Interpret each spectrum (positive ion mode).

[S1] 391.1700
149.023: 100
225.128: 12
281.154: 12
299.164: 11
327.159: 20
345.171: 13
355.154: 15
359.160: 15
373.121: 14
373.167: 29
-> Unknown. Elutes at 336 s.

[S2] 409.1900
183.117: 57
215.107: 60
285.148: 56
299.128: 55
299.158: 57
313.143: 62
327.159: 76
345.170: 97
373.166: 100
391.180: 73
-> Probably not a sample metabolite as such: calcium adduct ion, CaC17H36NO5Cl+. Elutes at 358 s.

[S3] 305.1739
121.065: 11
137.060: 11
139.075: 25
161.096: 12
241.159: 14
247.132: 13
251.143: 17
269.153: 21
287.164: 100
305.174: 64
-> Ion formula probably C18H25O4+. A better scan would help confirm this. Elutes at 365 s.
Annotated peaks: 121.065 C8H9O+; 137.060 C8H9O2+; 139.075 C8H11O2+; 161.096 C11H13O+; 241.159 C17H21O+ (loss of CH2O2 + H2O); 247.132 C15H19O3+ (loss of C3H6O); 251.143 C18H19O+ (loss of 3 H2O); 269.153 C18H21O2+ (loss of 2 H2O); 287.164 C18H23O3+ (loss of H2O); 305.174 precursor

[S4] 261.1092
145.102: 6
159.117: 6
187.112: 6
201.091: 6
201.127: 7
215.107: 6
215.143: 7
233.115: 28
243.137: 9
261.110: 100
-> Likely formula C13H18O4 ([M+Na]+, ion C13H18NaO4+). This ion alone may not settle the call. Elutes at 367 s.
Annotated peaks: 145.102 C11H13+; 159.117 C12H15+; 187.112 C13H15O+ (loss of H3NaO3); 201.091 C13H13O2+ (loss of H5NaO2); 233.115 C12H18NaO3+ (loss of CO); 261.110 precursor

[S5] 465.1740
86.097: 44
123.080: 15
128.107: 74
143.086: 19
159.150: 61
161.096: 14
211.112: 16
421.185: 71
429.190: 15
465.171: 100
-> Tentative formulas, best first: C17H30N4O9P+, score 0.09. Precursor loses CO2 to 421.185. Small ions: 159.150 C8H19N2O+, 143.086 C11H11+, 128.107 C7H14NO+, 123.080 C8H11O+, 86.097 C5H12N+. Elutes at 377 s.

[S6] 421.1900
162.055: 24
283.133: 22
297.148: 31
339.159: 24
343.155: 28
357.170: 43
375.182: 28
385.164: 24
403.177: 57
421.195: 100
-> Tentative formulas, best first: C21H30N2O5P+, score 0.18. Elutes at 372 s.

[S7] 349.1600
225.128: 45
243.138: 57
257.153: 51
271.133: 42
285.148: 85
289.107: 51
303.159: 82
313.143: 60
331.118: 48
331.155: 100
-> Not annotated. Elutes at 335 s.

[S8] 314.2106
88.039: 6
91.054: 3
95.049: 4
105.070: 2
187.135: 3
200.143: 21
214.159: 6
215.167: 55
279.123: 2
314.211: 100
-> Ion formula probably C20H28NO2+. A better scan would help confirm this. Elutes at 372 s.
Annotated peaks: 88.039 C3H6NO2+; 91.054 C7H7+; 95.049 C6H7O+; 200.143 C14H18N+; 214.159 C15H20N+; 215.167 C15H21N+•; 314.211 precursor

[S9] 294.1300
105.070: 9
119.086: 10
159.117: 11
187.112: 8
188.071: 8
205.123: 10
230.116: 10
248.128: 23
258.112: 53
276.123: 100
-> Small ions: 119.086 C9H11+, 105.070 C8H9+. Elutes at 374 s.

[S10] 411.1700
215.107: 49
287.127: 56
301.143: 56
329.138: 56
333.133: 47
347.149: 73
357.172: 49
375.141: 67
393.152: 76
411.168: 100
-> Probably not a sample metabolite as such: calcium adduct ion, CaC16H34NO6Cl+. A better scan would help confirm this. Elutes at 335 s.

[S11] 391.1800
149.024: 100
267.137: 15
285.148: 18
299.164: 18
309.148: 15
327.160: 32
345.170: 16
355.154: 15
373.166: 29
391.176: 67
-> Unassigned. Elutes at 352 s.

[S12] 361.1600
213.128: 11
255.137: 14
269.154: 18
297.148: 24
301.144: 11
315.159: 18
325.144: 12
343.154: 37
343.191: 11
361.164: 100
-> No confident match or formula. Elutes at 369 s.

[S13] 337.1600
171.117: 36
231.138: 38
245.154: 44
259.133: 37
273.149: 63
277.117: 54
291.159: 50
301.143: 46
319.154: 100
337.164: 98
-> Probably not a sample metabolite as such: calcium adduct ion, CaC13H31NO4S+. Elutes at 367 s.

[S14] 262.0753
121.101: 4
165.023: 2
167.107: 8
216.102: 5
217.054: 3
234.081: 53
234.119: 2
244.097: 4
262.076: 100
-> Likely metal adduct ion. Elutes at 366 s.

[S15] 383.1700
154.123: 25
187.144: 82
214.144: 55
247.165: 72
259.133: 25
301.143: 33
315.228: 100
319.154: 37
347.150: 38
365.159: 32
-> Likely formula C19H26O8 ([M+H]+, ion C19H27O8+). Elutes at 350 s.
Annotated peaks: 259.133 C16H19O3+; 301.143 C18H21O4+ (loss of CH6O4); 319.154 C18H23O5+ (loss of CH2O2 + H2O); 347.150 C19H23O6+ (loss of 2 H2O); 365.159 C19H25O7+ (loss of H2O)

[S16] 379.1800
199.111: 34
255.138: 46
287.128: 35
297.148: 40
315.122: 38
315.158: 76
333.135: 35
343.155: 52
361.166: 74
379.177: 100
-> Probably not a sample metabolite as such: calcium adduct ion, CaC16H34NO4Cl+. Elutes at 338 s.

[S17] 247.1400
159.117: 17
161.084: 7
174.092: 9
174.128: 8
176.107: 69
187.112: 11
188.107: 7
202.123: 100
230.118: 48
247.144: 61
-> Small ions: 174.128 C12H16N+. Elutes at 328 s.

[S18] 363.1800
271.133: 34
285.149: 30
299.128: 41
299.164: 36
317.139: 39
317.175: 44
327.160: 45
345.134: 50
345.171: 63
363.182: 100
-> Likely formula C20H26O6 ([M+H]+, ion C20H27O6+). Elutes at 348 s.
Annotated peaks: 271.133 C17H19O3+ (loss of C3H8O3); 285.149 C18H21O3+ (loss of C2H6O3); 299.128 C18H19O4+ (loss of C2H8O2); 299.164 C19H23O3+ (loss of CH2O2 + H2O); 317.139 C18H21O5+ (loss of C2H6O); 317.175 C19H25O4+ (loss of CH2O2); 327.160 C20H23O4+ (loss of 2 H2O); 345.171 C20H25O5+ (loss of H2O); 363.182 precursor

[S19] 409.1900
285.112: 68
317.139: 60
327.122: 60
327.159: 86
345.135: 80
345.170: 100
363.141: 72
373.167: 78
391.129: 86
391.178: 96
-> Probably not a sample metabolite as such: calcium adduct ion, CaC17H36NO5Cl+. Elutes at 329 s.

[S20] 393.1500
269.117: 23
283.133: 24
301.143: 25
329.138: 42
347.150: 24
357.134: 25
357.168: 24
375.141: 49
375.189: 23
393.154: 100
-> Probably not a sample metabolite as such: calcium adduct ion, CaC15H31NO6S+. Elutes at 337 s.

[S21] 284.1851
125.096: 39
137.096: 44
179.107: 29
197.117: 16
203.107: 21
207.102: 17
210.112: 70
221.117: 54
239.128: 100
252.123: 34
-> Ion formula probably C15H26NO4+. Elutes at 366 s.
Annotated peaks: 125.096 C8H13O+; 137.096 C9H13O+; 179.107 C11H15O2+; 197.117 C11H17O3+ (loss of C4H9NO); 203.107 C13H15O2+ (loss of C2H11NO2); 207.102 C12H15O3+ (loss of C3H11NO); 210.112 C11H16NO3+ (loss of C4H10O); 221.117 C13H17O3+ (loss of C2H9NO); 239.128 C13H19O4+ (loss of C2H7N)

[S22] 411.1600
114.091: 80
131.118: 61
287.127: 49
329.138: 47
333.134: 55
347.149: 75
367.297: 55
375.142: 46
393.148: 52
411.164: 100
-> Probably not a sample metabolite as such: calcium adduct ion, CaC15H33NO7S+. Elutes at 342 s.

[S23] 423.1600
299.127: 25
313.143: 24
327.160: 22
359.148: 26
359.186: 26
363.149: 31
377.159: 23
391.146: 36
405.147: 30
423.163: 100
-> Probably not a sample metabolite as such: calcium adduct ion, CaC16H33NO7S+. A better scan would help confirm this. Elutes at 347 s.

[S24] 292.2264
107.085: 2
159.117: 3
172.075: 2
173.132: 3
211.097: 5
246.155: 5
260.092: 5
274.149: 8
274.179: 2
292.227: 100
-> Ion formula probably C18H30NO2+. A better scan would help confirm this. Elutes at 381 s.

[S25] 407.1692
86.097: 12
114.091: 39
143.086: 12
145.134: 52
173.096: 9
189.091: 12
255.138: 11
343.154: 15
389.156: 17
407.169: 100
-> Likely metal adduct ion. Elutes at 369 s.

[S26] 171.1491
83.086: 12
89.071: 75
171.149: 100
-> Likely formula C9H18N2O ([M+H]+, ion C9H19N2O+). Elutes at 328 s.
Ranked candidates for C9H18N2O [M+H]+: 2-amino-N-cyclohexylpropanamide, CC(N)C(=O)NC1CCCCC1, p=0.08; 2-(methylamino)-N-(1-methylcyclopentyl)acetamide, CNCC(=O)NC1(C)CCCC1, p=0.04; 1-Cyclohexyl-3-ethylurea, CCNC(=O)NC1CCCCC1, p=0.04; something else, p=0.84
Annotated peaks: 83.086 C6H11+ (loss of C3H8N2O); 89.071 C3H9N2O+ (loss of C6H10); 171.149 precursor

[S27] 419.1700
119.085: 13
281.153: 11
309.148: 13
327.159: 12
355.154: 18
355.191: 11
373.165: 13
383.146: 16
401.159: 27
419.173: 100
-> Precursor loses H2O to 401.159, CH2O2 to 373.165, CH2O2 + H2O to 355.154. Small ions: 119.085 C9H11+. Elutes at 348 s.

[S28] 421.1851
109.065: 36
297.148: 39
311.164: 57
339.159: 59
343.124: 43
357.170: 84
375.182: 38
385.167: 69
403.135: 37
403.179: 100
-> Likely formula C22H28O8 ([M+H]+, ion C22H29O8+). Elutes at 353 s.
Annotated peaks: 109.065 C7H9O+; 297.148 C19H21O3+; 311.164 C20H23O3+; 339.159 C21H23O4+ (loss of CH6O4); 357.170 C21H25O5+ (loss of CH2O2 + H2O); 375.182 C21H27O6+ (loss of CH2O2)

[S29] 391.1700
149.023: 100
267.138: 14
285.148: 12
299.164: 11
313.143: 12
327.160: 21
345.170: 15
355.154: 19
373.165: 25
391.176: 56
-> Probably not a sample metabolite as such: calcium adduct ion, CaC16H33NO5S+. Elutes at 364 s.

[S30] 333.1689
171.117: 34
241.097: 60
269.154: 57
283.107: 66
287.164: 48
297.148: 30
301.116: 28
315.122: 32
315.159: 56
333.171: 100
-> Ion formula probably C19H25O5+. Elutes at 346 s.
Annotated peaks: 171.117 C13H15+; 269.154 C18H21O2+ (loss of CH2O2 + H2O); 287.164 C18H23O3+ (loss of CH2O2); 297.148 C19H21O3+ (loss of 2 H2O); 315.159 C19H23O4+ (loss of H2O); 333.171 precursor

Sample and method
Source given for the study: environmental samples
MS platform: Q Exactive
Extract: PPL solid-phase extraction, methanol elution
Material: seawater dissolved organic matter
Latitude and longitude as deposited: 34.85 N, 121.57 W
Method: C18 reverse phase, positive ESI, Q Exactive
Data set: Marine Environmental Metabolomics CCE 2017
